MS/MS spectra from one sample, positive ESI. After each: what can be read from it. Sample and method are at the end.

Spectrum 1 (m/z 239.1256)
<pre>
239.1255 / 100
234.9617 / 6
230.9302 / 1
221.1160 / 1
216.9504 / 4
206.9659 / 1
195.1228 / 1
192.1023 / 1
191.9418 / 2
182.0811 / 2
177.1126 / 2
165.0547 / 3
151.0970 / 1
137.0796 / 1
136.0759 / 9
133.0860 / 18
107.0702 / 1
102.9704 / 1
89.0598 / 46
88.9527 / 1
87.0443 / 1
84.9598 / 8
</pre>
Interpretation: Ion formula probably C11H20NaO4+. This scan alone may not settle the call. RT 1.9 min.
Annotated peaks: 239.1255 C11H20NaO4+ (precursor); 177.1126 C8H17O4+ loss of C3H3Na; 89.0598 C4H9O2+ loss of C7H11NaO2

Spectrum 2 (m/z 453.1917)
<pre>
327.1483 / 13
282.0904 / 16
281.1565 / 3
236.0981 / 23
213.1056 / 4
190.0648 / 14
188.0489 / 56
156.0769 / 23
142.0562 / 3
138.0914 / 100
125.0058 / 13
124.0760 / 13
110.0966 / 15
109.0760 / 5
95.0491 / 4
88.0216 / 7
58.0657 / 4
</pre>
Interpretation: By mass alone: 156.0769 C6H10N3O2+, 138.0914 C8H12NO+, 124.0760 C7H10NO+, 110.0966 C7H12N+. Tentative formulas, best first: C19H29N6O5S+ (score 0.14, explains 96%). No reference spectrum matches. RT 1.8 min.

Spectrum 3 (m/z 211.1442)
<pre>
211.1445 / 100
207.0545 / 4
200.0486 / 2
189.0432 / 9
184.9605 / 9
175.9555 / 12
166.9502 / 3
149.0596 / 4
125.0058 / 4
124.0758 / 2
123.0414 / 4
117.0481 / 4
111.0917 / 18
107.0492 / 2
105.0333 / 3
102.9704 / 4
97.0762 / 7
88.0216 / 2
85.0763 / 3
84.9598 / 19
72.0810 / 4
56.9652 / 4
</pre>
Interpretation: Ion formula probably C11H19N2O2+. RT 1.9 min.

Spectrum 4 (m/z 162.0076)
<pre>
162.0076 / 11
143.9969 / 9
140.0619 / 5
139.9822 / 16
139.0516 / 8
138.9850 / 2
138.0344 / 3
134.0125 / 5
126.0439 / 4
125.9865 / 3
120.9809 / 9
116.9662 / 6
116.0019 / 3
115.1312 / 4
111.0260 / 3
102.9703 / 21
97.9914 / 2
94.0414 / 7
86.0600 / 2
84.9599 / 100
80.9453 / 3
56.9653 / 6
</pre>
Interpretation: Reads as metal adduct ion. RT 1.9 min.

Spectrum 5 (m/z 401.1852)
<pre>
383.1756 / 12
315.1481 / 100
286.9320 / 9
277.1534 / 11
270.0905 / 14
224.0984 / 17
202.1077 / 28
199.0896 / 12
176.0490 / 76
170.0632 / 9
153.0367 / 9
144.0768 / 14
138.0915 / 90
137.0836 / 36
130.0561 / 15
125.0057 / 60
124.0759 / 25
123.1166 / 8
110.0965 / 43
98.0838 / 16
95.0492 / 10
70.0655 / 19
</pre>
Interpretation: Ion formula probably C17H29N4O5S+. This ion alone may not settle the call. RT 1.9 min.
Annotated peaks: 383.1756 C17H27N4O4S+ loss of H2O; 315.1481 C13H23N4O3S+ loss of C4H6O2; 277.1534 C15H21N2O3+ loss of C2H8N2O2S; 270.0905 C11H16N3O3S+ loss of C6H13NO2; 224.0984 C11H16N2OS+•; 202.1077 C9H16NO4+ loss of C8H13N3OS; 199.0896 C9H15N2OS+; 170.0632 C8H12NOS+; 153.0367 C8H9OS+; 144.0768 C5H10N3O2+; 138.0915 C8H12NO+; 137.0836 C8H11NO+•; 125.0057 C6H5OS+; 124.0759 C7H10NO+; 123.1166 C9H15+; 110.0965 C7H12N+; 95.0492 C6H7O+; 70.0655 C4H8N+

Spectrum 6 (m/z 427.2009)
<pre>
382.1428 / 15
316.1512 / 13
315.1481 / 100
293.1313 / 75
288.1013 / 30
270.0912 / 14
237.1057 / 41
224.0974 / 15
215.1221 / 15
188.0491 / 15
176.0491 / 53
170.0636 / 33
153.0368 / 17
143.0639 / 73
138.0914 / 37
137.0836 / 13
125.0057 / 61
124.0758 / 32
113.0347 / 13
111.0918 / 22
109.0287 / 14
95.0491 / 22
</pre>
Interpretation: Neutral losses: C2H7N to 382.1428. By mass alone: 138.0914 C8H12NO+, 124.0758 C7H10NO+, 113.0347 C4H5N2O2+, 111.0918 C6H11N2+, 109.0287 C6H5O2+, 95.0491 C6H7O+. Tentative formulas, best first: C19H31N4O5S+ (score 0.22, explains 100%). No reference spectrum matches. RT 1.9 min.

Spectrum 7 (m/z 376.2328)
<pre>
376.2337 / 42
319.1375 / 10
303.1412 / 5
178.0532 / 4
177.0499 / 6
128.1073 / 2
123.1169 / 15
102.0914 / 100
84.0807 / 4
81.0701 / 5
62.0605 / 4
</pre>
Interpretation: Ion formula probably C18H34NO7+. RT 1.8 min.
Annotated peaks: 376.2337 C18H34NO7+ (precursor); 123.1169 C9H15+; 102.0914 C5H12NO+; 81.0701 C6H9+; 62.0605 C2H8NO+

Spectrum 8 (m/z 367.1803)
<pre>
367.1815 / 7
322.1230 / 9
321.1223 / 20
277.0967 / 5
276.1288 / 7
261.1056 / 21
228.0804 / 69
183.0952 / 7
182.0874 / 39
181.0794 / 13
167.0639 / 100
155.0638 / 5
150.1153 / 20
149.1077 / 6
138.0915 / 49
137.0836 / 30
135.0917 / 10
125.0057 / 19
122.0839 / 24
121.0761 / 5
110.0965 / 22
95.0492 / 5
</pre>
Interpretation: By mass alone: 149.1077 C9H13N2+, 138.0915 C8H12NO+, 135.0917 C8H11N2+, 121.0761 C7H9N2+, 110.0965 C7H12N+, 95.0492 C6H7O+. No confident formula. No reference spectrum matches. RT 1.8 min.

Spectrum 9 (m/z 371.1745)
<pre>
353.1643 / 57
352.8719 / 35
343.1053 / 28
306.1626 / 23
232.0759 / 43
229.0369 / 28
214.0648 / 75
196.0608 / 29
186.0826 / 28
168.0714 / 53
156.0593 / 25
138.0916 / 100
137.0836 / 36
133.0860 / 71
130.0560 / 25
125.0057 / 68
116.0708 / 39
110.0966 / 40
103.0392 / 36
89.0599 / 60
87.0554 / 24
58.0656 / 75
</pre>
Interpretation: C16H27N4O4S+; most likely C16H26N4O4S as [M+H]+. No structure assigned. Likely class: Organonitrogen compounds. This scan alone may not settle the call. RT 1.8 min.
Annotated peaks: 353.1643 C16H25N4O3S+ loss of H2O; 232.0759 C8H14N3O3S+ loss of C8H13NO; 214.0648 C8H12N3O2S+ loss of C8H15NO2; 196.0608 C9H10NO4+ loss of C7H17N3S; 168.0714 C8H12N2S+•; 156.0593 C6H10N3S+; 138.0916 C8H12NO+; 137.0836 C8H11NO+•; 125.0057 C6H5OS+; 116.0708 C5H10NO2+; 110.0966 C7H12N+; 103.0392 C4H7O3+; 87.0554 C3H7N2O+; 58.0656 C3H8N+

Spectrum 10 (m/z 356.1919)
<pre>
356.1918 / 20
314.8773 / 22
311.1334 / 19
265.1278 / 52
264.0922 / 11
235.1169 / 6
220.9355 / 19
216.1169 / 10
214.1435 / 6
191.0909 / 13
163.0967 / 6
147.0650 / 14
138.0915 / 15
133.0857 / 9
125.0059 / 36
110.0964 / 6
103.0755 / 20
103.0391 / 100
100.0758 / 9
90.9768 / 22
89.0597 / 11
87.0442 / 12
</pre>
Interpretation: Ion formula probably C14H30NO9+. RT 1.8 min.
Chance of each structure for C14H26O9 [M+NH4]+: CCOC(=O)COCCOCCOCCOCCOCC(=O)O 0.41; not listed 0.59
Annotated peaks: 356.1918 C14H30NO9+ (precursor); 311.1334 C12H23O9+ loss of C2H7N; 265.1278 C11H21O7+ loss of C3H9NO2; 235.1169 C10H19O6+ loss of C4H11NO3; 214.1435 C11H20NO3+ loss of C3H10O6; 191.0909 C8H15O5+ loss of C6H15NO4; 163.0967 C7H15O4+ loss of C7H15NO5; 147.0650 C6H11O4+; 103.0755 C5H11O2+; 103.0391 C4H7O3+; 89.0597 C4H9O2+; 87.0442 C4H7O2+

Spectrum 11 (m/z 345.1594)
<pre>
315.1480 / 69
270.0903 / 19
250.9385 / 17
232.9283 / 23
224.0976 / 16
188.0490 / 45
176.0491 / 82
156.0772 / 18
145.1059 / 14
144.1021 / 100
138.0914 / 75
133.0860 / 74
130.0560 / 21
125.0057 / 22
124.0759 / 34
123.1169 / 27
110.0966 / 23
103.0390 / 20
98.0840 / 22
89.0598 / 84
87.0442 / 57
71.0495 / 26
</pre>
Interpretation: Ion formula probably C14H25N4O4S+. This ion alone may not settle the call. RT 1.8 min.
Annotated peaks: 315.1480 C13H23N4O3S+ loss of CH2O; 270.0903 C11H16N3O3S+ loss of C3H9NO; 224.0976 C11H16N2OS+•; 156.0772 C6H10N3O2+ loss of C8H15NO2S; 144.1021 C7H14NO2+; 138.0914 C8H12NO+; 125.0057 C6H5OS+; 124.0759 C7H10NO+; 123.1169 C9H15+; 110.0966 C7H12N+; 103.0390 C4H7O3+; 87.0442 C4H7O2+; 71.0495 C4H7O+

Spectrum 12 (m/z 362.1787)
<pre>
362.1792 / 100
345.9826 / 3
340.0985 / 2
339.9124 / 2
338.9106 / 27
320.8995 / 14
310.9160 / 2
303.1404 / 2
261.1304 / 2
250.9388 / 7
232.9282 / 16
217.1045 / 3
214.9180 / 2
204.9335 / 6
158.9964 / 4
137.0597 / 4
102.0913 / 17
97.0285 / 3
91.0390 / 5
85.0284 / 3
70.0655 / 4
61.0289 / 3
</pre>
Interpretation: Ion formula probably C16H28NO8+. This scan alone may not settle the call. RT 1.8 min.

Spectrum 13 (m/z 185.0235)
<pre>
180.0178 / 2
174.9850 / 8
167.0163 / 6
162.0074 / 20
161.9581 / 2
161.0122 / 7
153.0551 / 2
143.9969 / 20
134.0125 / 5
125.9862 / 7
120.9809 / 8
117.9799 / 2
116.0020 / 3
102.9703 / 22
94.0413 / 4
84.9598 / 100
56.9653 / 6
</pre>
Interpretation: Likely calcium adduct ion: CaC5H9N2O3+. RT 1.9 min.

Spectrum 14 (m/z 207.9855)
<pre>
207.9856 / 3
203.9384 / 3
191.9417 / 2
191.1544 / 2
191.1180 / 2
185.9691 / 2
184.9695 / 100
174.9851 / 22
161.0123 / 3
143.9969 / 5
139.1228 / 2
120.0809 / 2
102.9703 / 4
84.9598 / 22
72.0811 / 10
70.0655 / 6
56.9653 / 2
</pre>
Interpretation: Reads as inorganic or metal-containing ion. RT 1.9 min.

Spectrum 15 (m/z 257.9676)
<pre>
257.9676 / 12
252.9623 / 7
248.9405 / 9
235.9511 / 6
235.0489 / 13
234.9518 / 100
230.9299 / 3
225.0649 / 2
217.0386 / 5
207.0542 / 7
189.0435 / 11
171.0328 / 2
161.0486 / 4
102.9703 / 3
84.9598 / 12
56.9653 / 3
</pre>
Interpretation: Reads as inorganic or metal-containing ion. RT 1.9 min.

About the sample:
Organism or sample type: Homo sapiens
Acquired on: Q Exactive
Study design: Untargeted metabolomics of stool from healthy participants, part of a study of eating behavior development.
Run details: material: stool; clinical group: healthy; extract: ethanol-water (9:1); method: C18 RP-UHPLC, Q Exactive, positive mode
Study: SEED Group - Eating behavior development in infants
